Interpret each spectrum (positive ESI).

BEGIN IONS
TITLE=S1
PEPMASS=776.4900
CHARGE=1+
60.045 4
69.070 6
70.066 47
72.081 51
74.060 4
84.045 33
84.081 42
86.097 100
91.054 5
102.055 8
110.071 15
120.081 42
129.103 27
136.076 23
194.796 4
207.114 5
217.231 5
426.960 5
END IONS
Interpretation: Fragments with one fitting formula: 86.097 C5H12N+, 72.081 C4H10N+, 70.066 C4H8N+. Possible markers: 86.097 (leucine or isoleucine immonium), 70.066 (proline immonium). Retention 5.6 min.

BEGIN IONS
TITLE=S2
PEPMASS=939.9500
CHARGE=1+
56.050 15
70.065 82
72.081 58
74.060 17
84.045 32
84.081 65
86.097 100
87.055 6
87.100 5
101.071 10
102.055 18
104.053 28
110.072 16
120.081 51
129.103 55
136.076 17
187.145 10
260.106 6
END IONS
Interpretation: Fragments with one fitting formula: 86.097 C5H12N+, 84.081 C5H10N+, 70.065 C4H8N+. Possible markers: 86.097 (leucine or isoleucine immonium), 84.081 (lysine or pipecolate immonium), 70.065 (proline immonium). Retention 4.4 min.

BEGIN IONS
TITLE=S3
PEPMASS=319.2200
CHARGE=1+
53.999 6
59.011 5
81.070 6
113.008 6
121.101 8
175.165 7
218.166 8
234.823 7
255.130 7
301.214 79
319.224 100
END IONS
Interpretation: Fragments with one fitting formula: 121.101 C9H13+, 81.070 C6H9+. Retention 6.3 min.

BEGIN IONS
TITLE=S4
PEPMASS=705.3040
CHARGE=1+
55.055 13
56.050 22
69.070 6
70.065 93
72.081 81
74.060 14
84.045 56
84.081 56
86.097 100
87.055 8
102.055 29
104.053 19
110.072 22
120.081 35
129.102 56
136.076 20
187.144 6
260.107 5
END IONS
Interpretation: Fragments with one fitting formula: 86.097 C5H12N+, 72.081 C4H10N+, 70.065 C4H8N+. Possible markers: 86.097 (leucine or isoleucine immonium), 70.065 (proline immonium). Retention 5.3 min.

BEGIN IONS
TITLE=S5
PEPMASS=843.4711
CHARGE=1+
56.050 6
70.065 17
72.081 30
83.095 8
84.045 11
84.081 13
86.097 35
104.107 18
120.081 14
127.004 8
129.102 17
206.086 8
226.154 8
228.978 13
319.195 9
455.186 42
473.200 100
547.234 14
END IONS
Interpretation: Fragments with one fitting formula: 104.107 C5H14NO+, 86.097 C5H12N+, 72.081 C4H10N+. Possible markers: 104.107 (choline), 86.097 (leucine or isoleucine immonium). Retention 6.3 min.

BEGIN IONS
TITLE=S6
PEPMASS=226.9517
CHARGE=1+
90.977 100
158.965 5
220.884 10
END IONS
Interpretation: Probably not a sample metabolite as such: salt cluster ion, C3H3O6Na4+. Estimated probability 0.97. Retention 11.8 min.

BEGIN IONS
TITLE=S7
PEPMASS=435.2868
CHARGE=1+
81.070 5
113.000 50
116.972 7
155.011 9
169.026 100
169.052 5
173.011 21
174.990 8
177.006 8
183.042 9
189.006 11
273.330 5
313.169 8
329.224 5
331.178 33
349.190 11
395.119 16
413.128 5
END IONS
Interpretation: C22H44O6P+; most likely C22H43O6P as [M+H]+. No structure assigned. A better scan would help confirm this. Estimated probability 0.91. Retention 8.3 min.
Possible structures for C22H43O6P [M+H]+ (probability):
CCCCCCCCC=CCCCCCCC=COCC(O)COP(=O)(O)OC (in silico) 0.13
none of these 0.87

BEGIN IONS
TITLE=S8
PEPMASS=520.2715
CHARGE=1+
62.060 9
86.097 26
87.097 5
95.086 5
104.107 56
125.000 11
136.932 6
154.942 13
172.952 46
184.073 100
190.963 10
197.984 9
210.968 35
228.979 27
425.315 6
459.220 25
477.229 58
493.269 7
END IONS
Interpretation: Fragments with one fitting formula: 104.107 C5H14NO+, 86.097 C5H12N+, 62.060 C2H8NO+. Possible markers: 104.107 (choline). Retention 6.8 min.

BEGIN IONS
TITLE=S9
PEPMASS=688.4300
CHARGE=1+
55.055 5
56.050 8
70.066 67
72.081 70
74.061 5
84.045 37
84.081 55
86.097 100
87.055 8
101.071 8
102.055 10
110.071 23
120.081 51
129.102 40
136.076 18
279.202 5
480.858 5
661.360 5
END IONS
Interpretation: Fragments with one fitting formula: 86.097 C5H12N+, 72.081 C4H10N+, 70.066 C4H8N+. Possible markers: 86.097 (leucine or isoleucine immonium), 70.066 (proline immonium). Retention 4.4 min.

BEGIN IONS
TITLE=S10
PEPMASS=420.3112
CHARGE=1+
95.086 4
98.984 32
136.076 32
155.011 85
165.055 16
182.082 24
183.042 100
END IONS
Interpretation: Fragments: 182.082 C9H12NO3+, 165.055 C9H9O3+, 136.076 C8H10NO+. Likely Tyr-C16:0, CCCCCCCCCCCCCCCC(=O)NC(Cc1ccc(O)cc1)C(=O)O or a close isomer (C25H41NO4, [M+H]+). Much of the strong signal is not assigned to this ion. Retention 7.4 min.

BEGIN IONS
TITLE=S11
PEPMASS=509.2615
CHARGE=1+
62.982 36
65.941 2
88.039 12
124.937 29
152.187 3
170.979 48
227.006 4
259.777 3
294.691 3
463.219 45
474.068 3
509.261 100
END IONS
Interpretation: Mass differences fit C2H6O to 463.219. Fragments with one fitting formula: 88.039 C3H6NO2+. Retention 7.7 min.

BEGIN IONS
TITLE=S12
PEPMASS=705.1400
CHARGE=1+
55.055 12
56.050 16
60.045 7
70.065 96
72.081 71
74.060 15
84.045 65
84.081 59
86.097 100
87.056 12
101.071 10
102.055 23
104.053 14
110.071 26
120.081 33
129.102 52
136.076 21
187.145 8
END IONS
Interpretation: Fragments with one fitting formula: 86.097 C5H12N+, 72.081 C4H10N+, 70.065 C4H8N+. Possible markers: 86.097 (leucine or isoleucine immonium), 70.065 (proline immonium). Retention 4.9 min.

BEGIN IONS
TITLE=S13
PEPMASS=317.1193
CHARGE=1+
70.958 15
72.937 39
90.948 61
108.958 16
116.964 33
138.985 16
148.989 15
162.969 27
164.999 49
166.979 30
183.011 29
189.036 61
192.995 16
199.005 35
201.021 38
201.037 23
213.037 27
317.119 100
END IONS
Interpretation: Probably not a sample metabolite as such: iron adduct ion, FeC17H25O2+. Estimated probability 0.86. Retention 5.8 min.

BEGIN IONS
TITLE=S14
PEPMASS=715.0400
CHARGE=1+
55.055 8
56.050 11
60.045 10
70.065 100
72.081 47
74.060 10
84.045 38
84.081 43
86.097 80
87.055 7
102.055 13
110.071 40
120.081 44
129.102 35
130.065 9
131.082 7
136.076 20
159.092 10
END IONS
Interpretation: Fragments with one fitting formula: 86.097 C5H12N+, 72.081 C4H10N+, 70.065 C4H8N+. Possible markers: 86.097 (leucine or isoleucine immonium), 70.065 (proline immonium). Retention 4.6 min.

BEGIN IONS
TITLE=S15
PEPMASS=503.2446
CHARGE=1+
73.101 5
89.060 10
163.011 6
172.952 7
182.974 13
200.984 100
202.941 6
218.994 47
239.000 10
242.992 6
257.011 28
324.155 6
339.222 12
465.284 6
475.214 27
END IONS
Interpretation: Mass differences fit C2H4 to 475.214. Fragments with one fitting formula: 89.060 C4H9O2+, 73.101 C5H13+. Retention 7.7 min.

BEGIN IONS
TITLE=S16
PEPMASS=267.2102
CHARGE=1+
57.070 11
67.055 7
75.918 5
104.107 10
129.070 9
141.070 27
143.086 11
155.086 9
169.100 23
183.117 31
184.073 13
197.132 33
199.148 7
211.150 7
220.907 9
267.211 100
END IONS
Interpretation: Mass differences fit C5H8 to 199.148. Fragments with one fitting formula: 143.086 C11H11+, 141.070 C11H9+, 57.070 C4H9+. Retention 6.5 min.

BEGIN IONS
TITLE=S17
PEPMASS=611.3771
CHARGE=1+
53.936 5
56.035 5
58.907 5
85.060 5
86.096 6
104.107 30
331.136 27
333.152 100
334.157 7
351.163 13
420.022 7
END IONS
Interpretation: Fragments with one fitting formula: 104.107 C5H14NO+, 86.096 C5H12N+. Possible markers: 104.107 (choline). Retention 6.3 min.

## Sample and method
Sample origin: Mus musculus
Instrument: Q Exactive
Sample: extract: methanol-water (1:1); material: ileum; method: reverse phase C18, positive ESI, Q Exactive
Dataset: ABX 3D Mouse Plates 1-16
Accession: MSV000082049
